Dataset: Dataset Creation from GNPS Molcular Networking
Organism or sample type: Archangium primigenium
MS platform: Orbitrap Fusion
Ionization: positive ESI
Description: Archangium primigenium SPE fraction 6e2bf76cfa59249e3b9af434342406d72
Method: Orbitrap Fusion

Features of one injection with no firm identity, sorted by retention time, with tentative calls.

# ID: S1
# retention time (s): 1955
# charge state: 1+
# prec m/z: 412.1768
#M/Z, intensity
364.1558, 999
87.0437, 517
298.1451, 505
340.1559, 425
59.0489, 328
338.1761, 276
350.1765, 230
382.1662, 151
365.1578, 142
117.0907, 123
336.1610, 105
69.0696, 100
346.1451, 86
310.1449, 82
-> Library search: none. Tentative formulas, best first: C22H27N3O3P+ (96% of fragment height). The first would be C22H26N3O3P as [M+H]+. Mass differences fit CH2O to 382.1662, C2H2O3 to 338.1761. Small ions: 117.0907 C6H13O2+, 87.0437 C4H7O2+, 69.0696 C5H9+, 59.0489 C3H7O+.

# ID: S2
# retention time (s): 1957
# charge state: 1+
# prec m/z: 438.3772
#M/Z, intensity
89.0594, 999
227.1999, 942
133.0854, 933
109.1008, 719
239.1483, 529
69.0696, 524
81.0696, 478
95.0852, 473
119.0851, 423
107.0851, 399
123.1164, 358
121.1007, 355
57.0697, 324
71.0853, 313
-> Ion formula probably C23H52NO6+. The call may need more than this one scan. (p = 0.75).
Peaks: m/z 57.0697 C4H9+ | m/z 69.0696 C5H9+ | m/z 71.0853 C5H11+ | m/z 81.0696 C6H9+ | m/z 95.0852 C7H11+ | m/z 107.0851 C8H11+ | m/z 109.1008 C8H13+ | m/z 119.0851 C9H11+ | m/z 121.1007 C9H13+ | m/z 123.1164 C9H15+ | m/z 227.1999 C14H27O2+ | m/z 239.1483 C10H23O6+

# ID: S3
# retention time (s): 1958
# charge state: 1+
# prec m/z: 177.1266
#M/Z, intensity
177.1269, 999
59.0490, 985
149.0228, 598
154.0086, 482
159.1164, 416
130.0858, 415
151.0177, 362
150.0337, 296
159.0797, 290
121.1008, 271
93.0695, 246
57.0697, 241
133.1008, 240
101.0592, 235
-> Ion C12H17O+, likely [M+H]+ of C12H16O; structure open.

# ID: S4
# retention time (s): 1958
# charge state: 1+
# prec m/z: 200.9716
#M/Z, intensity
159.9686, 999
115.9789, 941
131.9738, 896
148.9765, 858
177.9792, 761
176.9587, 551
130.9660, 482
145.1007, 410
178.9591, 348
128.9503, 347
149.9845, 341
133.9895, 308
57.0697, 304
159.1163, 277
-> Reads as inorganic or metal-containing ion. (p = 0.80)

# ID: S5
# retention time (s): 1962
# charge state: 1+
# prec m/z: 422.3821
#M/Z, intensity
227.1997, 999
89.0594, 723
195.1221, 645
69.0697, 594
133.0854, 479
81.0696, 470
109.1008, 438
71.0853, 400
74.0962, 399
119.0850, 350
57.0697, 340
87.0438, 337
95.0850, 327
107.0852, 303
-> Ion formula probably C23H52NO5+. The call may need more than this one scan. (p = 0.59).
Peaks: m/z 57.0697 C4H9+ | m/z 69.0697 C5H9+ | m/z 71.0853 C5H11+ | m/z 81.0696 C6H9+ | m/z 87.0438 C4H7O2+ | m/z 95.0850 C7H11+ | m/z 107.0852 C8H11+ | m/z 109.1008 C8H13+ | m/z 119.0850 C9H11+ | m/z 195.1221 C8H19O5+ | m/z 227.1997 C14H27O2+

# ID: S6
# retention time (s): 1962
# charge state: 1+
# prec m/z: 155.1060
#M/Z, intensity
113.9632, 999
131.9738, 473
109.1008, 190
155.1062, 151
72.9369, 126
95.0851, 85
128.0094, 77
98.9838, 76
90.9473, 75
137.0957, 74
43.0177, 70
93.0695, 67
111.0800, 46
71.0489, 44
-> Ion C9H15O2+, likely [M+H]+ of C9H14O2; structure open. Much of the strong signal is not assigned to this ion.

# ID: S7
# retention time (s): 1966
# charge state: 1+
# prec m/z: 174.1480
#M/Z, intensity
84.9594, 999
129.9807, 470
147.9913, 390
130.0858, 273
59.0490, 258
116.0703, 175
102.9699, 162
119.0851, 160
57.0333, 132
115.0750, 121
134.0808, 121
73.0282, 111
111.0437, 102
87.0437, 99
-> Ion formula probably C9H20NO2+. Much of the strong signal is not assigned to this ion.

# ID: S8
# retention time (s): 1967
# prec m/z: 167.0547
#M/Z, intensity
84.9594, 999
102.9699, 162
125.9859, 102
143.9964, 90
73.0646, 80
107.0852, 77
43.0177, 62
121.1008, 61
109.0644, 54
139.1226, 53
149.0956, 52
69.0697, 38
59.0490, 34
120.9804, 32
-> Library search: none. No confident formula. Small ions: 43.0177 C2H3O+.

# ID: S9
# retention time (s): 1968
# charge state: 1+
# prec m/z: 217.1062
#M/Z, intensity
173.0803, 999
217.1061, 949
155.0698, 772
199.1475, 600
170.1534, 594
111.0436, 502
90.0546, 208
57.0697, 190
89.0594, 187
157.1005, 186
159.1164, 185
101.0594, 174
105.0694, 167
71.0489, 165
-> [M+H]+ of C10H16O5; a weak lead is Lactone G (AA-DEG), O=C1CCCCC(=O)OCCOCCO1 or something close to it. (p = 0.53).
Chance of each structure for C10H16O5 [M+H]+: Lactone G (AA-DEG), O=C1CCCCC(=O)OCCOCCO1, p=0.25 | something else, p=0.75
Peaks: m/z 57.0697 C4H9+ | m/z 71.0489 C4H7O+ | m/z 89.0594 C4H9O2+ | m/z 101.0594 C5H9O2+ | m/z 105.0694 C8H9+ | m/z 111.0436 C6H7O2+ | m/z 155.0698 C8H11O3+ | m/z 173.0803 C8H13O4+ | m/z 217.1061 C10H17O5+ (precursor)

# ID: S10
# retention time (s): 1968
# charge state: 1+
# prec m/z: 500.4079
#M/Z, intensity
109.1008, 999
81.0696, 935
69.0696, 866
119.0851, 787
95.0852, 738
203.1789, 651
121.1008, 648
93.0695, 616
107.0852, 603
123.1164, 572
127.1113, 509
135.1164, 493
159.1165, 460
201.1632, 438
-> Ion C32H54NO3+, likely [M+NH4]+ of C32H50O3; structure open. (p = 0.81).
Peaks: m/z 69.0696 C5H9+ | m/z 81.0696 C6H9+ | m/z 93.0695 C7H9+ | m/z 95.0852 C7H11+ | m/z 107.0852 C8H11+ | m/z 109.1008 C8H13+ | m/z 119.0851 C9H11+ | m/z 121.1008 C9H13+ | m/z 123.1164 C9H15+ | m/z 127.1113 C8H15O+ | m/z 135.1164 C10H15+ | m/z 159.1165 C12H15+ | m/z 201.1632 C15H21+ | m/z 203.1789 C15H23+

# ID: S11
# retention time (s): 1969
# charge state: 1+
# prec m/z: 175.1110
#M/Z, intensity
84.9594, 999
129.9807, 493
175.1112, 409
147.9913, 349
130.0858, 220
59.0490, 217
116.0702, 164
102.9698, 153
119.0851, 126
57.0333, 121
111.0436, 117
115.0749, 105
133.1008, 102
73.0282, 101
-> Ion formula C12H15O+; adduct and structure open. May be an in-source fragment. Much of the strong signal is not assigned to this ion.

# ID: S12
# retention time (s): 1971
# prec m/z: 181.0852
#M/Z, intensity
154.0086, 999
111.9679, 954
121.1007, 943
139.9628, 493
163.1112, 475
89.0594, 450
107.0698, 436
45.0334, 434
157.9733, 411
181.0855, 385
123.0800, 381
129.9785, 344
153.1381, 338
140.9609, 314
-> Ion C10H13O3+, likely [M+H]+ of C10H12O3; structure open.

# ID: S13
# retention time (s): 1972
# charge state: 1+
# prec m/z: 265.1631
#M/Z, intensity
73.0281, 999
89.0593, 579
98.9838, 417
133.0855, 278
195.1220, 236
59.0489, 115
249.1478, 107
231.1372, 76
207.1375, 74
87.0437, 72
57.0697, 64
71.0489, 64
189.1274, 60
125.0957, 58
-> Ion C12H25O6+, likely [M+H]+ of C12H24O6; structure open. (p = 0.78).
Peaks: m/z 57.0697 C4H9+ | m/z 59.0489 C3H7O+ | m/z 71.0489 C4H7O+ | m/z 73.0281 C3H5O2+ | m/z 87.0437 C4H7O2+ | m/z 89.0593 C4H9O2+ | m/z 125.0957 C8H13O+ | m/z 133.0855 C6H13O3+ | m/z 195.1220 C8H19O5+

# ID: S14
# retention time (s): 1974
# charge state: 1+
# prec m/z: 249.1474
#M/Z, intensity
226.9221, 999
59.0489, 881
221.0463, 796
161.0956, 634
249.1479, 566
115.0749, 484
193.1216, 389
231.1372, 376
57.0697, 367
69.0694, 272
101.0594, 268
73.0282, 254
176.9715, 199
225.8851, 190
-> Ion C15H21O3+, likely [M+H]+ of C15H20O3; structure open. (p = 0.90).
Peaks: m/z 57.0697 C4H9+ | m/z 59.0489 C3H7O+ | m/z 69.0694 C5H9+ | m/z 73.0282 C3H5O2+ | m/z 101.0594 C5H9O2+ | m/z 115.0749 C6H11O2+ | m/z 161.0956 C11H13O+ | m/z 193.1216 C12H17O2+ | m/z 231.1372 C15H19O2+ | m/z 249.1479 C15H21O3+ (precursor)

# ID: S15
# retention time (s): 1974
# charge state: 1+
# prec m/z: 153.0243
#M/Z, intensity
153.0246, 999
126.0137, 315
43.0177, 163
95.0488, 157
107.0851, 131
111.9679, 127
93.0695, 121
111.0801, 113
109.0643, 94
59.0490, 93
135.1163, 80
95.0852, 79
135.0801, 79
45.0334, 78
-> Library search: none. No confident formula. Mass differences fit HCN to 126.0137.

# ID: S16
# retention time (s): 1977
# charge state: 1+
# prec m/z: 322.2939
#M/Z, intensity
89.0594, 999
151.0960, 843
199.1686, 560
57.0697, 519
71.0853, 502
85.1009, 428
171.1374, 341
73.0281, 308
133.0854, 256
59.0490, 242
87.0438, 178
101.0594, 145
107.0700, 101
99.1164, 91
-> [M+NH4]+ of C17H36O4; a weak lead is 2-[2-(2-undecoxyethoxy)ethoxy]ethanol, CCCCCCCCCCCOCCOCCOCCO or something close to it. Likely class: Organooxygen compounds. (p = 0.50).
Peaks: m/z 57.0697 C4H9+ | m/z 59.0490 C3H7O+ | m/z 71.0853 C5H11+ | m/z 73.0281 C3H5O2+ | m/z 85.1009 C6H13+ | m/z 87.0438 C4H7O2+ | m/z 99.1164 C7H15+ | m/z 101.0594 C5H9O2+ | m/z 107.0700 C4H11O3+ | m/z 151.0960 C6H15O4+ | m/z 171.1374 C10H19O2+

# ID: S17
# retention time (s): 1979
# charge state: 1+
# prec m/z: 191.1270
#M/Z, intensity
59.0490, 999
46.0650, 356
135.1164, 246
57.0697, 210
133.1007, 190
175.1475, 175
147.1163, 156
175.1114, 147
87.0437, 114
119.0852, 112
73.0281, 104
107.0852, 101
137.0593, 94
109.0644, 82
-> Ion C9H19O4+, likely [M+H]+ of C9H18O4; structure open. (p = 0.81).
Peaks: m/z 57.0697 C4H9+ | m/z 59.0490 C3H7O+ | m/z 73.0281 C3H5O2+ | m/z 87.0437 C4H7O2+ | m/z 107.0852 C8H11+ | m/z 109.0644 C7H9O+ | m/z 119.0852 C9H11+

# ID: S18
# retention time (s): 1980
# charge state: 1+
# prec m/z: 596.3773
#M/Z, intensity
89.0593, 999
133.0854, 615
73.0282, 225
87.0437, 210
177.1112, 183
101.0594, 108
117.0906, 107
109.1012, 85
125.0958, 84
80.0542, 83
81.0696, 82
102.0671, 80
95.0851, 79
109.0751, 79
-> Ion formula probably C32H54NO9+. The call may need more than this one scan. (p = 0.78).
Peaks: m/z 73.0282 C3H5O2+ | m/z 81.0696 C6H9+ | m/z 87.0437 C4H7O2+ | m/z 95.0851 C7H11+ | m/z 101.0594 C5H9O2+ | m/z 109.1012 C8H13+ | m/z 117.0906 C6H13O2+ | m/z 125.0958 C8H13O+

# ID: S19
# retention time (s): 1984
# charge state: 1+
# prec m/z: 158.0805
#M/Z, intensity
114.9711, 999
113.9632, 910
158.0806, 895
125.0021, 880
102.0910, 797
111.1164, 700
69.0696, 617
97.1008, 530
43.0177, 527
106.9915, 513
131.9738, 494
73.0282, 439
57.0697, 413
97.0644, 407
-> Ion formula probably C7H12NO3+. The call may need more than this one scan.

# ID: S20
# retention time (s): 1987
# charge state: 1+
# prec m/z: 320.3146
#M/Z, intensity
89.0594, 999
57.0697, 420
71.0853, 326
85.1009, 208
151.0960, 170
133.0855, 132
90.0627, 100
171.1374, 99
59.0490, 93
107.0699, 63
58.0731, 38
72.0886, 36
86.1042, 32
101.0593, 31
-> Ion formula probably C18H42NO3+. (p = 0.70).
Chance of each structure for C18H38O3 [M+NH4]+: 2-(2-tetradecoxyethoxy)ethanol, CCCCCCCCCCCCCCOCCOCCO, p=0.23 | something else, p=0.77
Peaks: m/z 57.0697 C4H9+ | m/z 59.0490 C3H7O+ | m/z 71.0853 C5H11+ | m/z 85.1009 C6H13+ | m/z 107.0699 C4H11O3+ | m/z 171.1374 C10H19O2+

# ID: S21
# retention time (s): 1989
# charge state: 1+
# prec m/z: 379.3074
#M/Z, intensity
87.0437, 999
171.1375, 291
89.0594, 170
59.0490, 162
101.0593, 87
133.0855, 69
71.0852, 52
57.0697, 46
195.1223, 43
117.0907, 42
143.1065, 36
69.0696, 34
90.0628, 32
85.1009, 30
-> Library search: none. No confident formula. Small ions: 171.1375 C10H19O2+, 133.0855 C6H13O3+, 101.0593 C5H9O2+, 89.0594 C4H9O2+, 87.0437 C4H7O2+, 71.0852 C5H11+, 59.0490 C3H7O+. Possible markers: 89.0594 (polyethylene glycol unit).

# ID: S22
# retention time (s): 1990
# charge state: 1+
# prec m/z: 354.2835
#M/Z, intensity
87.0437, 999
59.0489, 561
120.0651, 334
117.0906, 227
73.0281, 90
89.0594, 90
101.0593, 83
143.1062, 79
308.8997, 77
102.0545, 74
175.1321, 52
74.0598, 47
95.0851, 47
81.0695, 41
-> Ion formula probably C17H40NO6+. Likely class: Organooxygen compounds. (p = 0.87).
Peaks: m/z 59.0489 C3H7O+ | m/z 73.0281 C3H5O2+ | m/z 81.0695 C6H9+ | m/z 87.0437 C4H7O2+ | m/z 89.0594 C4H9O2+ | m/z 95.0851 C7H11+ | m/z 101.0593 C5H9O2+ | m/z 117.0906 C6H13O2+ | m/z 143.1062 C8H15O2+ | m/z 175.1321 C9H19O3+

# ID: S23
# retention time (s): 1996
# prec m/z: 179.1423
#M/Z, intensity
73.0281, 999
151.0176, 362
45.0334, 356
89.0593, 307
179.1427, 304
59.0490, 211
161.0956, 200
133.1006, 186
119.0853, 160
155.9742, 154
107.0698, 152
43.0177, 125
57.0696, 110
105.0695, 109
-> Ion C12H19O+, likely [M+H]+ of C12H18O; structure open.

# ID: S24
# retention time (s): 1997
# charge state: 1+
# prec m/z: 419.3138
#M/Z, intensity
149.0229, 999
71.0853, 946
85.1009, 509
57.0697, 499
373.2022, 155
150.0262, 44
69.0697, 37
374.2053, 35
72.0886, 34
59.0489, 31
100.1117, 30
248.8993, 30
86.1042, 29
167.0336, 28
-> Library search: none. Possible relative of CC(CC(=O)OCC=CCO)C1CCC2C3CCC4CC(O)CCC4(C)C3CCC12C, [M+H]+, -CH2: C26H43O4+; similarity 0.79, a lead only. Tentative formulas, best first: C26H43O4+ (74% of fragment height). Under C26H43O4+: assigned ions: 149.0229 C8H5O3+, 85.1009 C6H13+, 71.0853 C5H11+, 57.0697 C4H9+.

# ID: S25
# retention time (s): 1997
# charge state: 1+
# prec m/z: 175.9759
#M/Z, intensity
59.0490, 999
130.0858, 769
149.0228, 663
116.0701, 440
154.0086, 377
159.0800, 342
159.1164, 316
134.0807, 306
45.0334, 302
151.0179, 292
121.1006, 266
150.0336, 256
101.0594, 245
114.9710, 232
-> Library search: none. No confident formula.

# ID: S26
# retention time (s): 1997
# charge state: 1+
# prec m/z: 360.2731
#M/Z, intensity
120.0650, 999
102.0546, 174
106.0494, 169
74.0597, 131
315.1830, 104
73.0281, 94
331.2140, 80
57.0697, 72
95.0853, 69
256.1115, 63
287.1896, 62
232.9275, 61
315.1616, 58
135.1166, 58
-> Ion C19H38NO5+, likely [M+H]+ of C19H37NO5; structure open. (p = 0.81).
Chance of each structure for C19H37NO5 [M+H]+: CCCCCCCCCCCCC(O)CC(=O)NC(C(=O)O)C(C)O (in silico), p=0.11 | something else, p=0.89
Peaks: m/z 57.0697 C4H9+ | m/z 73.0281 C3H5O2+ | m/z 74.0597 C3H8NO+ | m/z 95.0853 C7H11+ | m/z 102.0546 C4H8NO2+ | m/z 106.0494 C3H8NO3+ | m/z 120.0650 C4H10NO3+ | m/z 135.1166 C10H15+

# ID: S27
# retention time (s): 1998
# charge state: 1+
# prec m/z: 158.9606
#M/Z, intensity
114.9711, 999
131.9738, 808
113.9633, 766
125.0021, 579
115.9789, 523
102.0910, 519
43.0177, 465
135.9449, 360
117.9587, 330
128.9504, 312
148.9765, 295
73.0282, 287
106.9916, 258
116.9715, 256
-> Probably not a sample metabolite as such: iron adduct ion, FeC3H5NO3+. (p = 0.96)

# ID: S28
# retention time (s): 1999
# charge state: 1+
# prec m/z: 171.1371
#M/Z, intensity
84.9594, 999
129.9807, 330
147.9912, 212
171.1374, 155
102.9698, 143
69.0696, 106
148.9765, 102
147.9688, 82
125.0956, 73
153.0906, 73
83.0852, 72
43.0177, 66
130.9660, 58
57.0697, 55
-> Ion C10H19O2+, likely [M+H]+ of C10H18O2; structure open. Much of the strong signal is not assigned to this ion.

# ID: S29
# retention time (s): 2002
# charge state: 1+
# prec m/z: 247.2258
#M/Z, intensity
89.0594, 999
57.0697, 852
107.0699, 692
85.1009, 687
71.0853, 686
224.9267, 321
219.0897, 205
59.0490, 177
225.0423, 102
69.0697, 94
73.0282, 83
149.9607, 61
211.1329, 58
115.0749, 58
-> [M+H]+ of C14H30O3; a weak lead is 2-(2-decoxyethoxy)ethanol, CCCCCCCCCCOCCOCCO or something close to it. (p = 0.51).
Chance of each structure for C14H30O3 [M+H]+: 2-(2-decoxyethoxy)ethanol, CCCCCCCCCCOCCOCCO, p=0.38 | something else, p=0.62
Peaks: m/z 57.0697 C4H9+ | m/z 59.0490 C3H7O+ | m/z 69.0697 C5H9+ | m/z 71.0853 C5H11+ | m/z 73.0282 C3H5O2+ | m/z 85.1009 C6H13+ | m/z 107.0699 C4H11O3+ | m/z 115.0749 C6H11O2+
